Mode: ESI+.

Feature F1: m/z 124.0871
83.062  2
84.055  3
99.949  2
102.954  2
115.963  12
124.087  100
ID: Best ion formula, uncertain: C6H10N3+. Retention 10.5 min.

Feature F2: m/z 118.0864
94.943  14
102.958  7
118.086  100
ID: The ion is C5H12NO2+. Retention 10.6 min.

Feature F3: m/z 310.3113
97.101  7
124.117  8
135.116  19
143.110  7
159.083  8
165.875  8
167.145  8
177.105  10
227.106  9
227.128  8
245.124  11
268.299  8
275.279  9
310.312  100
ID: The ion is C20H40NO+. This scan alone may not settle the call. Retention 10.5 min.

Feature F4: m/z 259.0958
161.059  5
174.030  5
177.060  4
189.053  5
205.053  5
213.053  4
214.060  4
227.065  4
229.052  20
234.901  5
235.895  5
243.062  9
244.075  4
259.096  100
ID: The ion is C15H15O4+. Retention 10.7 min.

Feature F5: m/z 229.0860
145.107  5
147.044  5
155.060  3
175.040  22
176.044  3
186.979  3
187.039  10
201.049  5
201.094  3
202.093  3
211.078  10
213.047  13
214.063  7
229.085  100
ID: C14H13O3+; most likely C14H12O3 as [M+H]+. No structure assigned. Retention 10.5 min.

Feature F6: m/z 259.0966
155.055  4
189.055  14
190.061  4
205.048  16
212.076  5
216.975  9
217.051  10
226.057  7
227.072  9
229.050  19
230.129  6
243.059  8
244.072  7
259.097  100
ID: The ion is C15H15O4+. Retention 10.7 min.

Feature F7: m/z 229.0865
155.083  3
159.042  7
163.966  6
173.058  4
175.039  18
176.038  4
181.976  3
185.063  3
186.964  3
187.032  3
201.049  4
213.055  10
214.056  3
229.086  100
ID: Best ion formula, uncertain: C14H13O3+. Retention 10.5 min.

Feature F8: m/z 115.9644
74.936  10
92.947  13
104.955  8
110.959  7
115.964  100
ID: Reads as inorganic or metal-containing ion. Retention 10.7 min.

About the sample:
Organism: Citrus sinensis
Acquired on: maXis 4G
Study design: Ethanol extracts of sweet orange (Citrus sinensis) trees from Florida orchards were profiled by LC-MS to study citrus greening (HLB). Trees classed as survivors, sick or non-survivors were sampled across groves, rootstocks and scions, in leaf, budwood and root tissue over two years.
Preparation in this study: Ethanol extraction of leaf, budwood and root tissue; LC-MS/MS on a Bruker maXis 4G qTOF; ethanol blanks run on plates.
Run details: extract: ethanol; material: Budwood; genotype: rootstock Swingle; strain: Valencia scion; disease rating: 2.5; setting: orchard grove
Data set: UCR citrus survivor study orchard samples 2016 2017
